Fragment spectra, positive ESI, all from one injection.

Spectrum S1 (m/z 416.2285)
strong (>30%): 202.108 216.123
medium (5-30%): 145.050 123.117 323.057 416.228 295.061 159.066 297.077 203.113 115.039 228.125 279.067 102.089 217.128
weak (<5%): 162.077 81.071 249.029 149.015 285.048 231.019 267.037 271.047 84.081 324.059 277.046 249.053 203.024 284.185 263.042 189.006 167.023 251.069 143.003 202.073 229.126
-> C20H34NO8+; most likely C20H33NO8 as [M+H]+. No structure assigned. Retention 177 s.
Fragment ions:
416.228 precursor
228.125 C11H18NO4+
216.123 C10H18NO4+
202.108 C9H16NO4+
162.077 C6H12NO4+
159.066 C7H11O4+
145.050 C6H9O4+
123.117 C9H15+
115.039 C5H7O3+
81.071 C6H9+
Candidates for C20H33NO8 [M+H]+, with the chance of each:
COC(=O)CCC(=O)OC1CC(C)(C)N(CCOC(=O)CCC(=O)O)C(C)(C)C1 (in silico), p=0.21
none of these, p=0.79

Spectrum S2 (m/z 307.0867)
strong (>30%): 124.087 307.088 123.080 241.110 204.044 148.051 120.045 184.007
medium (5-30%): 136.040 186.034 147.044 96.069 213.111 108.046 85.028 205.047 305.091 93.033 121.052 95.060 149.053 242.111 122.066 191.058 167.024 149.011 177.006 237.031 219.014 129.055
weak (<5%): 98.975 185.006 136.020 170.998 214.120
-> [M+H]+ of C13H14N4O3S, probably Cc1cc(C)nc(NS(=O)(=O)c2ccc(NC=O)cc2)n1. Class: Benzene and substituted derivatives. Retention 159 s.
Fragment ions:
307.088 precursor
241.110 C13H13N4O+ loss of H2O2S
204.044 C6H10N3O3S+
191.058 C8H7N4O2+
186.034 C6H8N3O2S+ (*S(=O)(=O)Nc1nc(C)cc(C)n1)
184.007 C7H6NO3S+ (*S(=O)(=O)c1ccc(NC=O)cc1)
170.998 C4H3N4O2S+
148.051 C7H6N3O+
147.044 C9H7O2+
136.040 C7H6NO2+
129.055 C6H9O3+
124.087 C6H10N3+ (*Nc1nc(C)cc(C)n1)
123.080 C8H11O+
121.052 C5H5N4+
120.045 C7H6NO+ (*c1ccc(NC=O)cc1)
95.060 C5H7N2+
93.033 C6H5O+
85.028 C4H5O2+
Candidates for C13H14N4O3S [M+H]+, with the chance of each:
Cc1cc(C)nc(NS(=O)(=O)c2ccc(NC=O)cc2)n1, p=0.71
none of these, p=0.29

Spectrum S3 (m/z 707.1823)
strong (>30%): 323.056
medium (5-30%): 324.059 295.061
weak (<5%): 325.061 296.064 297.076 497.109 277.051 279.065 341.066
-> Best ion formula, uncertain: C32H35O18+. Retention 175 s.
Fragment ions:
323.056 C18H11O6+
295.061 C17H11O5+

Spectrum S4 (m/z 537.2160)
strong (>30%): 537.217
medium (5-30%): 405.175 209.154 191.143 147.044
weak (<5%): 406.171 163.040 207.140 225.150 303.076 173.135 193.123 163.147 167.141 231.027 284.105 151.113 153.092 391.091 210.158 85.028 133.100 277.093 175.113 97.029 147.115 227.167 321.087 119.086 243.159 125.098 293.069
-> Precursor loses C5H8O4 to 405.175. Small ions: 119.086 C9H11+, 97.029 C5H5O2+, 85.028 C4H5O2+. Formula: undetermined. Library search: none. Retention 153 s.

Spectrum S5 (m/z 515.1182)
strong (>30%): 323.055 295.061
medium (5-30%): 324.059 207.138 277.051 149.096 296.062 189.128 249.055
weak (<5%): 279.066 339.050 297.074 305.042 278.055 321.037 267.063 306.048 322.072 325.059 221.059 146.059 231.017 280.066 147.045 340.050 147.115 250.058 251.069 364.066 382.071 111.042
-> C25H23O12+; most likely C25H22O12 as [M+H]+. No structure assigned. Retention 177 s.
Fragment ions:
339.050 C18H11O7+
323.055 C18H11O6+
295.061 C17H11O5+
279.066 C17H11O4+
277.051 C17H9O4+
249.055 C16H9O3+
189.128 C13H17O+
149.096 C10H13O+

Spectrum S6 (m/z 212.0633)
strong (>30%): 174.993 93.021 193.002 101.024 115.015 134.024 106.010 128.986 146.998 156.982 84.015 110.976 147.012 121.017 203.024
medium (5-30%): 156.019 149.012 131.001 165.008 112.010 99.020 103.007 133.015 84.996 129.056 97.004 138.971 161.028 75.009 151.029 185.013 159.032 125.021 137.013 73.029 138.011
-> Small ions: 101.024 C4H5O3+, 73.029 C3H5O2+. Formula: undetermined. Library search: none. Retention 99 s.

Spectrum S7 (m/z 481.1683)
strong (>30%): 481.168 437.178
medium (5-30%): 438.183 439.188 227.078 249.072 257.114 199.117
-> C21H30NaO11+; most likely C21H30O11 as [M+Na]+. No structure assigned. Another ion of the same compound would help confirm this. Retention 106 s.
Fragment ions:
481.168 precursor
437.178 C20H30NaO9+ loss of CO2
257.114 C14H18NaO3+

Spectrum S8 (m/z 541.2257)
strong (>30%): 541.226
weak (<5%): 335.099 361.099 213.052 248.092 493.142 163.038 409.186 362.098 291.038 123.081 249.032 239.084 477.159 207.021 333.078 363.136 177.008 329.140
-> C24H38NaO12+; most likely C24H38O12 as [M+Na]+. No structure assigned. A better scan would help confirm this. Retention 172 s.
Fragment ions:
541.226 precursor
335.099 C13H19O10+
333.078 C11H18NaO10+
213.052 C11H10NaO3+
163.038 C7H8NaO3+
123.081 C8H11O+
Candidates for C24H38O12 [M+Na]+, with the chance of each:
CC(=O)C=CC12OC1(C)CC(OC1OC(COC3OCC(O)(CO)C3O)C(O)C(O)C1O)CC2(C)C, p=0.25
none of these, p=0.75

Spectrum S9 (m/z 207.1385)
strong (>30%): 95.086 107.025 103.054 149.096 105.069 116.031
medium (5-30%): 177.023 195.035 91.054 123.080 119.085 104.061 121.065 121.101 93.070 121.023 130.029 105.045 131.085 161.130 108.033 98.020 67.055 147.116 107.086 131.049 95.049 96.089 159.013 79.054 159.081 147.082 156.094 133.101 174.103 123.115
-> C13H19O2+; most likely C13H18O2 as [M+H]+. No structure assigned. Retention 163 s.
Fragment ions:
159.081 C11H11O+ loss of C2H8O
149.096 C10H13O+ loss of C3H6O
147.116 C11H15+ loss of C2H4O2
147.082 C10H11O+ loss of C3H8O
133.101 C10H13+ loss of C3H6O2
131.085 C10H11+ loss of C3H8O2
123.080 C8H11O+ loss of C5H8O
121.101 C9H13+ loss of C4H6O2
121.065 C8H9O+ loss of C5H10O
119.085 C9H11+ loss of C4H8O2
107.086 C8H11+
104.061 C8H8+•
103.054 C8H7+
95.086 C7H11+
95.049 C6H7O+
93.070 C7H9+
91.054 C7H7+
79.054 C6H7+
67.055 C5H7+
Candidates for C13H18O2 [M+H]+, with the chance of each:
4-Oxo-b-ionone, CC(=O)C=CC1=C(C)C(=O)CCC1(C)C, p=0.06
3,5,5-trimethyl-4-[(E)-3-oxobut-1-enyl]cyclohex-3-en-1-one, CC(=O)C=CC1=C(C)CC(=O)CC1(C)C, p=0.04
none of these, p=0.90

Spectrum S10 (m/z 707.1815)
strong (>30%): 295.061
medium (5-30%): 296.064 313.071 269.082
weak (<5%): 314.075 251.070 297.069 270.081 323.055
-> [M+H]+ of C32H34O18; best candidate, uncertain: O=C(OC1CC(O)(C(=O)O)CC(O)C1O)C1=Cc2cc(O)c(O)cc2C(c2ccc(O)c(O)c2)C1C(=O)OC1CC(O)(C(=O)O)CC(O)C1O. Class: Aryltetralin lignans. Retention 139 s.
Fragment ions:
313.071 C17H13O6+
295.061 C17H11O5+
269.082 C16H13O4+
Candidates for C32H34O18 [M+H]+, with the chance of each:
O=C(OC1CC(O)(C(=O)O)CC(O)C1O)C1=Cc2cc(O)c(O)cc2C(c2ccc(O)c(O)c2)C1C(=O)OC1CC(O)(C(=O)O)CC(O)C1O, p=0.51
O=C(C=Cc1cc(O)c2c(c1)C(c1ccc(O)c(O)c1)C(C(=O)OC1CC(O)(C(=O)O)CC(O)C1O)O2)OC1CC(O)(C(=O)O)CC(O)C1O, p=0.04
O=C(C=Cc1ccc(O)c2c1C(C(=O)OC1CC(O)(C(=O)O)CC(O)C1O)C(c1ccc(O)c(O)c1)O2)OC1CC(O)(C(=O)O)CC(O)C1O, p=0.04
O=C(C=Cc1cc(O)c2c(c1)C(C(=O)OC1CC(O)(C(=O)O)CC(O)C1O)C(c1ccc(O)c(O)c1)O2)OC1CC(O)(C(=O)O)CC(O)C1O, p=0.03
none of these, p=0.38

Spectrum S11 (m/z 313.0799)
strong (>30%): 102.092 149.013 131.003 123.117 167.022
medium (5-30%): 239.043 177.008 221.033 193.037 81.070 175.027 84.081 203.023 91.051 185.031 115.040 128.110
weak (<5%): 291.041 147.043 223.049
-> Reads as metal adduct ion. A better scan would help confirm this. Retention 140 s.

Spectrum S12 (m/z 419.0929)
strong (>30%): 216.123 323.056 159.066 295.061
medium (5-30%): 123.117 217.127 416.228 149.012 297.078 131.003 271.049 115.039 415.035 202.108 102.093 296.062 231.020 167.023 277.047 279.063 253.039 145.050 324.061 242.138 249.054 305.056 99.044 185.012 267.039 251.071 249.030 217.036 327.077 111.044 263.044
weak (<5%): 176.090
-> Small ions: 123.117 C9H15+, 115.039 C5H7O3+. Formula: undetermined. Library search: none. Retention 175 s.

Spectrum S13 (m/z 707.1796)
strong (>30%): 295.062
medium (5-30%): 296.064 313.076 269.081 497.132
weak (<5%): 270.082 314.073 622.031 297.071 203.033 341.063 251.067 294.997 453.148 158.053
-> [M+H]+ of C32H34O18; best candidate, uncertain: O=C(OC1CC(O)(C(=O)O)CC(O)C1O)C1=Cc2cc(O)c(O)cc2C(c2ccc(O)c(O)c2)C1C(=O)OC1CC(O)(C(=O)O)CC(O)C1O. Class: Aryltetralin lignans. Retention 109 s.
Fragment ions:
497.132 C22H25O13+
313.076 C10H17O11+
295.062 C17H11O5+
269.081 C16H13O4+
Candidates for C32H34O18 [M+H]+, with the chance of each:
O=C(OC1CC(O)(C(=O)O)CC(O)C1O)C1=Cc2cc(O)c(O)cc2C(c2ccc(O)c(O)c2)C1C(=O)OC1CC(O)(C(=O)O)CC(O)C1O, p=0.50
O=C(C=Cc1cc(O)c2c(c1)C(c1ccc(O)c(O)c1)C(C(=O)OC1CC(O)(C(=O)O)CC(O)C1O)O2)OC1CC(O)(C(=O)O)CC(O)C1O, p=0.04
O=C(C=Cc1ccc(O)c2c1C(C(=O)OC1CC(O)(C(=O)O)CC(O)C1O)C(c1ccc(O)c(O)c1)O2)OC1CC(O)(C(=O)O)CC(O)C1O, p=0.04
O=C(C=Cc1cc(O)c2c(c1)C(C(=O)OC1CC(O)(C(=O)O)CC(O)C1O)C(c1ccc(O)c(O)c1)O2)OC1CC(O)(C(=O)O)CC(O)C1O, p=0.03
none of these, p=0.39

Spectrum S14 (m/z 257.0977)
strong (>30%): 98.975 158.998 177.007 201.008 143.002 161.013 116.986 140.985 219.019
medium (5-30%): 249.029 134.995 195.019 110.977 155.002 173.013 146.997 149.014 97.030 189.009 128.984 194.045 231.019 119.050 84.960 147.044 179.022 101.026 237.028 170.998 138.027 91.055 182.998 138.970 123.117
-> Small ions: 123.117 C9H15+, 91.055 C7H7+. Formula: undetermined. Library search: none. Retention 160 s.

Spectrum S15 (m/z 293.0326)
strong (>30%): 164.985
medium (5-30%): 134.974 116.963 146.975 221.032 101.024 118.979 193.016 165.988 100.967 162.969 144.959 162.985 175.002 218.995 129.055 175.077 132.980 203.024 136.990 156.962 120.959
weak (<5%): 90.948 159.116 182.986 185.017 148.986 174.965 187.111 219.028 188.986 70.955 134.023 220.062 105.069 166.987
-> Reads as iron adduct ion (FeC9H17O7+). Retention 98 s.

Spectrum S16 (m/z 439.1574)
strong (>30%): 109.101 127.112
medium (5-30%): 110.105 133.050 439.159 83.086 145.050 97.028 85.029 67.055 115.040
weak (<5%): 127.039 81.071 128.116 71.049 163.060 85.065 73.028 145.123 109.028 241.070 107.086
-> Best ion formula, uncertain: C19H28NaO10+. Another ion of the same compound would help confirm this. Retention 172 s.
Fragment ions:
439.159 precursor
145.050 C6H9O4+
133.050 C5H9O4+
127.112 C8H15O+
127.039 C6H7O3+
115.040 C5H7O3+
109.101 C8H13+
97.028 C5H5O2+
85.029 C4H5O2+
83.086 C6H11+
67.055 C5H7+

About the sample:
Source given for the study: food metagenome
Acquired on: maXis
Sample metadata: material: supernatant from fermenting juice; latitude and longitude as deposited: 33.07 N, 116.59 W; method: C18 reverse phase, positive ESI, maXis Impact HD; time: day 21 of fermentation; strain: apple variety Fuji; extract: methanol
Dataset: GFOP - Food - Plate1-26;28
